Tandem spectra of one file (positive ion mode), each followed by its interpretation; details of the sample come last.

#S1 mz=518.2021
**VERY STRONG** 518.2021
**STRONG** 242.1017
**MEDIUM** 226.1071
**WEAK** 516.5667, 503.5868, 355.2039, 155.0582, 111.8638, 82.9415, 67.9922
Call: Tentative composition C24H33NNaO10+. Another ion of the same compound would help confirm this. Elutes at 3.3 min.
Peak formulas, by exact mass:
518.2021 = C24H33NNaO10+ precursor
226.1071 = C11H16NO4+

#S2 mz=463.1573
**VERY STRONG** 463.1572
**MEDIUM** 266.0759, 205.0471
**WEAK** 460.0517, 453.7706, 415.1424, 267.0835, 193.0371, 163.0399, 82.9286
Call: Tentatively COc1cc(C(O)C(CO)Oc2c(OC)cc(C(O)C(O)CO)cc2OC)ccc1O (C21H28O10, [M+Na]+). Elutes at 3.5 min.
Chance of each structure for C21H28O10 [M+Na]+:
59% COc1cc(C(O)C(CO)Oc2c(OC)cc(C(O)C(O)CO)cc2OC)ccc1O
41% other
Peak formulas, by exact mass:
463.1572 = C21H28NaO10+ precursor
267.0835 = C11H16NaO6+
266.0759 = C11H15NaO6+•
205.0471 = C9H10NaO4+
163.0399 = C9H7O3+

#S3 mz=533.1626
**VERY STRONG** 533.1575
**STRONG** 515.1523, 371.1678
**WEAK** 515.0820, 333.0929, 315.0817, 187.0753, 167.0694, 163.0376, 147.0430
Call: Mass differences fit H2O to 515.1523. Elutes at 4.0 min.

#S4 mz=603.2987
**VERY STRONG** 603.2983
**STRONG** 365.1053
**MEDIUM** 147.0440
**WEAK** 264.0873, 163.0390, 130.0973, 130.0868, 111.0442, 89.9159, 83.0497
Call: Tentative composition C27H48NaO13+. Elutes at 4.1 min.
Peak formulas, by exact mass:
603.2983 = C27H48NaO13+ precursor
365.1053 = C12H22NaO11+
163.0390 = C9H7O3+
147.0440 = C9H7O2+
111.0442 = C6H7O2+
83.0497 = C5H7O+

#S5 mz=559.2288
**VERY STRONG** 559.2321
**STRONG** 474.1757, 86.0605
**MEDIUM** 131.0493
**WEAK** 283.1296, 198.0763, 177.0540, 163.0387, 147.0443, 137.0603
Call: Ion C28H35N2O10+, likely [M+H]+ of C28H34N2O10; structure open. This scan alone may not settle the call. Elutes at 4.1 min.
Chance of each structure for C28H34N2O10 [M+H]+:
12% CNCCc1c[nH]c2ccc(OC3OC(COC(=O)C=Cc4cc(OC)c(O)c(OC)c4)C(O)C(O)C3O)cc12 (in silico)
88% other
Peak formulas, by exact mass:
559.2321 = C28H35N2O10+ precursor
474.1757 = C24H28NO9+ (C4H7NO lost)
283.1296 = C13H19N2O5+
198.0763 = C9H12NO4+
147.0443 = C9H7O2+
86.0605 = C4H8NO+

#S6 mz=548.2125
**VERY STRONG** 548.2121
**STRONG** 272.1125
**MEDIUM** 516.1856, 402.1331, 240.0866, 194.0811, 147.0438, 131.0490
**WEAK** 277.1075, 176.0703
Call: Mass differences fit CH4O to 516.1856. Formula candidates: C27H34NO11+ (91% of fragment height). Assuming C27H34NO11+: fragments: 516.1856 C26H30NO10+, 402.1331 C24H20NO5+, 272.1125 C12H18NO6+, 240.0866 C11H14NO5+, 194.0811 C10H12NO3+, 176.0703 C10H10NO2+, 147.0438 C9H7O2+. Elutes at 4.2 min.

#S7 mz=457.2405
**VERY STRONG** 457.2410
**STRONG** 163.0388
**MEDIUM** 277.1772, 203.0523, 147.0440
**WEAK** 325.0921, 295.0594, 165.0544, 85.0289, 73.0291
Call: Tentative composition C21H38NaO9+. This scan alone may not settle the call. Elutes at 4.2 min.
Peak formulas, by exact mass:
457.2410 = C21H38NaO9+ precursor
277.1772 = C15H26NaO3+
203.0523 = C6H12NaO6+
165.0544 = C9H9O3+
163.0388 = C9H7O3+
147.0440 = C9H7O2+
85.0289 = C4H5O2+
73.0291 = C3H5O2+

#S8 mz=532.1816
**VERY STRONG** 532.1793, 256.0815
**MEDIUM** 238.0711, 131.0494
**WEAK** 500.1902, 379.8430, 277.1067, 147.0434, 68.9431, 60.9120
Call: Formula candidates: C26H30NO11+ (79% of fragment height). Assuming C26H30NO11+: fragments: 256.0815 C11H14NO6+, 238.0711 C11H12NO5+. Elutes at 4.4 min.

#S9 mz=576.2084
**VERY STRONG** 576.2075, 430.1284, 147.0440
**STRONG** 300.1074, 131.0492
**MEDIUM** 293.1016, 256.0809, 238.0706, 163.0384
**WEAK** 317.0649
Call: Tentative composition C28H34NO12+. Elutes at 4.5 min.
Peak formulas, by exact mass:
576.2075 = C28H34NO12+ precursor
430.1284 = C25H20NO6+
300.1074 = C13H18NO7+
293.1016 = C15H17O6+
256.0809 = C11H14NO6+
238.0706 = C11H12NO5+
163.0384 = C9H7O3+
147.0440 = C9H7O2+

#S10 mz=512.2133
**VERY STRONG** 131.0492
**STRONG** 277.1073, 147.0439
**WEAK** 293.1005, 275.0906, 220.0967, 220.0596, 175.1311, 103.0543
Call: Tentative composition C24H34NO11+. Elutes at 4.5 min.
Chance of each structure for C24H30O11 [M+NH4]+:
26% CC1(O)CC(O)C2(O)C=COC(OC3OC(COC(=O)C=Cc4ccccc4)C(O)C(O)C3O)C12
74% other
Peak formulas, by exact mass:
277.1073 = C15H17O5+
147.0439 = C9H7O2+

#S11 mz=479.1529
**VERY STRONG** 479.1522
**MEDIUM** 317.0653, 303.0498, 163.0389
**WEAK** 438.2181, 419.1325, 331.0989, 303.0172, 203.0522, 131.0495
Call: Mass differences fit C2H4O2 to 419.1325. Elutes at 4.5 min.

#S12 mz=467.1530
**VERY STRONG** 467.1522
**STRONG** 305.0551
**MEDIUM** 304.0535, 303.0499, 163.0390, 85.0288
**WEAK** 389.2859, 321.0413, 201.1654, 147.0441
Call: Low-mass fragments fit 85.0288 C4H5O2+. Elutes at 4.6 min.

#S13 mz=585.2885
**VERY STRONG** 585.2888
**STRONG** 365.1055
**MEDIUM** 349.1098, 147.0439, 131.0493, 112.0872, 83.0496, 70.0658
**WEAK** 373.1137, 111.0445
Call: Low-mass fragments fit 111.0445 C6H7O2+, 83.0496 C5H7O+, 70.0658 C4H8N+. Often a marker: 70.0658 (proline immonium); isomers are possible. Elutes at 4.6 min.

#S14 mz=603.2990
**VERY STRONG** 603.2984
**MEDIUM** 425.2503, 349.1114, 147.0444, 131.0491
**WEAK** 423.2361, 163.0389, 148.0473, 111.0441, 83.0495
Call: Ion C27H48NaO13+, likely [M+Na]+ of C27H48O13; structure open. This scan alone may not settle the call. Elutes at 4.6 min.
Chance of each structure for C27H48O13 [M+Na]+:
11% C=CC(C)(CCC=C(C)CCC(OC1OC(CO)C(O)C(O)C1O)C(C)(C)O)OC1OC(CO)C(O)C(O)C1O (in silico)
4% C=CC(C)(CCC=C(C)CCC(O)C(C)(C)OC1OC(CO)C(O)C(O)C1O)OC1OC(CO)C(O)C(O)C1O (in silico)
85% other
Peak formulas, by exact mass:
603.2984 = C27H48NaO13+ precursor
425.2503 = C21H38NaO7+
423.2361 = C21H36NaO7+
349.1114 = C12H22NaO10+
163.0389 = C9H7O3+
147.0444 = C9H7O2+
111.0441 = C6H7O2+
83.0495 = C5H7O+

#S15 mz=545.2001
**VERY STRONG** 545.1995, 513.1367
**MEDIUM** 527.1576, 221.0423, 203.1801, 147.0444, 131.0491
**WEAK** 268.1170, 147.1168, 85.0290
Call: Ion formula C26H34NaO11+; adduct and structure open. This scan alone may not settle the call. Elutes at 4.6 min.

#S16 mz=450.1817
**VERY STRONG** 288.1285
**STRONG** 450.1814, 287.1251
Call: Tentative composition C21H30NaO9+. The selected precursor is its M+1 isotope peak. Elutes at 4.7 min.

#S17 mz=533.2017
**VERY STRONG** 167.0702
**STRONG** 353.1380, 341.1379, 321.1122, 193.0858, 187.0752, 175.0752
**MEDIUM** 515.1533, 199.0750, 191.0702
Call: Tentatively COc1cc(C2Oc3c(OC)cc(C=CCO)cc3C2COC2OC(CO)C(O)C(O)C2O)cc(OC)c1O or a related isomer (C27H34O12, [M+H-H2O]+). Class: 2-arylbenzofuran flavonoids. Elutes at 4.7 min.
Peak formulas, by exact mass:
353.1380 = C21H21O5+
341.1379 = C20H21O5+
321.1122 = C20H17O4+
199.0750 = C13H11O2+
193.0858 = C11H13O3+
191.0702 = C11H11O3+
187.0752 = C12H11O2+
175.0752 = C11H11O2+
167.0702 = C9H11O3+

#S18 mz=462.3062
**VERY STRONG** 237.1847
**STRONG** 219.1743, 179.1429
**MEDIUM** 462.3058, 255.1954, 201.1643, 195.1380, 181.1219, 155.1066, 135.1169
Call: Ion C23H44NO8+, likely [M+NH4]+ of C23H40O8; structure open. This scan alone may not settle the call. Elutes at 4.7 min.
Peak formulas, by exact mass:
462.3058 = C23H44NO8+ precursor
255.1954 = C15H27O3+
237.1847 = C15H25O2+
219.1743 = C15H23O+
201.1643 = C15H21+
195.1380 = C12H19O2+
181.1219 = C11H17O2+
179.1429 = C12H19O+
155.1066 = C9H15O2+
135.1169 = C10H15+

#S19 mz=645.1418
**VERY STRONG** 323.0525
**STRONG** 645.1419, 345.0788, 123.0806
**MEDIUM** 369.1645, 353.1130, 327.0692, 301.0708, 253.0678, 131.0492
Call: Tentatively COc1c(OC2OC(C(=O)O)C(O)C(O)C2OC2OC(C)C(O)C(O)C2O)cc2oc(-c3ccc(O)cc3)cc(=O)c2c1O or a related isomer (C28H30O16, [M+Na]+). Class: Flavonoids. Elutes at 4.7 min.
Chance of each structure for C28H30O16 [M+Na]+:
20% COc1c(OC2OC(C(=O)O)C(O)C(O)C2OC2OC(C)C(O)C(O)C2O)cc2oc(-c3ccc(O)cc3)cc(=O)c2c1O
80% other
Peak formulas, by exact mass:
645.1419 = C28H30NaO16+ precursor
345.0788 = C12H18NaO10+
327.0692 = C12H16NaO9+
323.0525 = C16H12NaO6+
301.0708 = C16H13O6+
253.0678 = C10H14NaO6+
123.0806 = C8H11O+

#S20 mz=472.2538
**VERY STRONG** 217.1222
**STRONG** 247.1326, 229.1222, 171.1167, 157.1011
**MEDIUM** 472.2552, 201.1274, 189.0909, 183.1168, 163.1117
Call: Ion C23H38NO9+, likely [M+NH4]+ of C23H34O9; structure open. This scan alone may not settle the call. Elutes at 4.7 min.
Peak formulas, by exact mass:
472.2552 = C23H38NO9+ precursor
247.1326 = C15H19O3+
229.1222 = C15H17O2+
217.1222 = C14H17O2+
201.1274 = C14H17O+
189.0909 = C12H13O2+
183.1168 = C14H15+
171.1167 = C13H15+
163.1117 = C11H15O+
157.1011 = C12H13+

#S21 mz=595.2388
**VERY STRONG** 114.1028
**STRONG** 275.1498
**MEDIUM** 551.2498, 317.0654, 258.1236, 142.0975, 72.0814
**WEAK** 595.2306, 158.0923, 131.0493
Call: Tentative composition C27H40NaO13+. This scan alone may not settle the call. Elutes at 4.8 min.

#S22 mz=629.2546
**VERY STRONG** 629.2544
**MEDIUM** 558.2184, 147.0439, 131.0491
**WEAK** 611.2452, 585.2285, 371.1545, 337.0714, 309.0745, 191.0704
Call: Tentative composition C31H42NaO12+. Another ion of the same compound would help confirm this. Elutes at 4.8 min.
Peak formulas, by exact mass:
629.2544 = C31H42NaO12+ precursor
611.2452 = C31H40NaO11+ (H2O lost)
371.1545 = C14H27O11+
337.0714 = C19H13O6+
309.0745 = C16H14NaO5+
191.0704 = C11H11O3+
147.0439 = C9H7O2+

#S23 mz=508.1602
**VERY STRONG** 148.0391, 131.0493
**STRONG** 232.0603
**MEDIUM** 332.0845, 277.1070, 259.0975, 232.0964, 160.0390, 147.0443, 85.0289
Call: Formula candidates: C27H26NO9+ (95% of fragment height). Assuming C27H26NO9+: fragment formulas: 277.1070 C15H17O5+, 259.0975 C15H15O4+, 232.0964 C13H14NO3+, 232.0603 C12H10NO4+, 160.0390 C9H6NO2+, 148.0391 C8H6NO2+, 147.0443 C9H7O2+, 85.0289 C4H5O2+. Elutes at 4.9 min.

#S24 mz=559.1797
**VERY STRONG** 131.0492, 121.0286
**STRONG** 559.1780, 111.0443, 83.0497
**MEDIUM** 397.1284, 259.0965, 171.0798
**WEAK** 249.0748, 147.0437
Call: Tentative composition C26H32NaO12+. This scan alone may not settle the call. Elutes at 4.9 min.
Peak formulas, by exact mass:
559.1780 = C26H32NaO12+ precursor
259.0965 = C15H15O4+
171.0798 = C12H11O+
121.0286 = C7H5O2+
111.0443 = C6H7O2+
83.0497 = C5H7O+

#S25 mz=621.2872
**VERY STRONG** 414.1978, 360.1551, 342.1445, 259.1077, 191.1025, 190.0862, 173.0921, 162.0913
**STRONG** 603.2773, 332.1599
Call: Mass differences fit H2O to 603.2773. Low-mass fragments fit 173.0921 C7H13N2O3+. Formula candidates: C28H41N6O10+ (100% of fragment height). Elutes at 4.9 min.

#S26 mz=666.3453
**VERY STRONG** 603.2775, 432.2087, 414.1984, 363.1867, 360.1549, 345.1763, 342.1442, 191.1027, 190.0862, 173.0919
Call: Low-mass fragments fit 173.0919 C7H13N2O3+. Formula candidates: C29H52N3O14+ (100% of fragment height). Elutes at 5.0 min.

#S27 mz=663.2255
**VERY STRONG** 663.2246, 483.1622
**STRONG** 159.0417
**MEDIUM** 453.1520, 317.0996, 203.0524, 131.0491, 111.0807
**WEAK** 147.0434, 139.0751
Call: Tentative composition C30H40NaO15+. Elutes at 5.0 min.
Peak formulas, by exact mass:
663.2246 = C30H40NaO15+ precursor
483.1622 = C24H28NaO9+
453.1520 = C23H26NaO8+
317.0996 = C15H18NaO6+
203.0524 = C6H12NaO6+
159.0417 = C8H8NaO2+
111.0807 = C7H11O+

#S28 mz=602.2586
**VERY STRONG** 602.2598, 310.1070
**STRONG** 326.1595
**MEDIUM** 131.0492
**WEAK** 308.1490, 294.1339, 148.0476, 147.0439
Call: Formula candidates: C31H40NO11+ (96% of fragment height). Elutes at 5.1 min.

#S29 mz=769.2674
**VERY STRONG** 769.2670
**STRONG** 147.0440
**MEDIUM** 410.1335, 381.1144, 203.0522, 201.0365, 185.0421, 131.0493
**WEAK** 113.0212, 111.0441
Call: Tentatively COc1cc(C2OC(c3cc(OC)c(OC(CO)C(O)c4ccc(OC5OC(CO)C(O)C(O)C5O)c(OC)c4)c(OC)c3)C3COCC23)ccc1O or a related isomer (C37H46O16, [M+Na]+). This scan alone may not settle the call. Elutes at 5.1 min.
Peak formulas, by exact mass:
769.2670 = C37H46NaO16+ precursor
410.1335 = C21H23NaO7+•
203.0522 = C6H12NaO6+
201.0365 = C6H10NaO6+
185.0421 = C6H10NaO5+
147.0440 = C9H7O2+
113.0212 = C3H6NaO3+
111.0441 = C6H7O2+

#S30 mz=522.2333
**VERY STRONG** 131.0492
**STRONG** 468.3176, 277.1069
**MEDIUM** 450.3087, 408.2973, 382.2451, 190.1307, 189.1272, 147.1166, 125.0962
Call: Tentative composition C26H36NO10+. Elutes at 5.1 min.
Peak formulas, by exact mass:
277.1069 = C15H17O5+
189.1272 = C13H17O+
147.1166 = C11H15+
125.0962 = C8H13O+

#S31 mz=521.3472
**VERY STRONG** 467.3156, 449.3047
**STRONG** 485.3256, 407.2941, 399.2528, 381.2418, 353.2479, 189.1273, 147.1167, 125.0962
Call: Ion C30H49O7+, likely [M+H]+ of C30H48O7; structure open. Elutes at 5.1 min.
Peak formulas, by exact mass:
485.3256 = C30H45O5+ (2 H2O lost)
467.3156 = C30H43O4+ (3 H2O lost)
449.3047 = C30H41O3+ (H8O4 lost)
407.2941 = C28H39O2+
189.1273 = C13H17O+
147.1167 = C11H15+
125.0962 = C8H13O+

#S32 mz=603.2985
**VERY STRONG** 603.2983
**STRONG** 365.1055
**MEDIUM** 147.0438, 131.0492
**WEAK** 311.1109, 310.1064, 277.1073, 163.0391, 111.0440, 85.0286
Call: Tentative composition C27H48NaO13+. Another ion of the same compound would help confirm this. Elutes at 5.1 min.
Peak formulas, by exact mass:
603.2983 = C27H48NaO13+ precursor
365.1055 = C12H22NaO11+
311.1109 = C13H20NaO7+
277.1073 = C15H17O5+
163.0391 = C9H7O3+
147.0438 = C9H7O2+
111.0440 = C6H7O2+
85.0286 = C4H5O2+

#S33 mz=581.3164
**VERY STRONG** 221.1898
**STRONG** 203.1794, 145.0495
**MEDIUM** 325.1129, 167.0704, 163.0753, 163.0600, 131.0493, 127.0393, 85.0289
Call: Ion C27H49O13+, likely [M+H]+ of C27H48O13; structure open. Class: Prenol lipids. Elutes at 5.2 min.
Peak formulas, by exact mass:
325.1129 = C12H21O10+
221.1898 = C15H25O+
203.1794 = C15H23+
167.0704 = C9H11O3+
163.0753 = C10H11O2+
163.0600 = C6H11O5+
145.0495 = C6H9O4+
127.0393 = C6H7O3+
85.0289 = C4H5O2+

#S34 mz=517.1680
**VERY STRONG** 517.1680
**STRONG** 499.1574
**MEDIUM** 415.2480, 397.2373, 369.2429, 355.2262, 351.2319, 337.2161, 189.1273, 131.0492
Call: Ion C24H30NaO11+, likely [M+Na]+ of C24H30O11; structure open. Elutes at 5.2 min.
Peak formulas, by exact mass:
517.1680 = C24H30NaO11+ precursor
499.1574 = C24H28NaO10+ (H2O lost)
189.1273 = C13H17O+

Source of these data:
Source: Veronicastrum virginicum
Acquired on: Orbitrap Fusion
Setting: botanical garden, adult live plants
Material: flower
Dataset: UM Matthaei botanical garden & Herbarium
Tags: Plant peptides
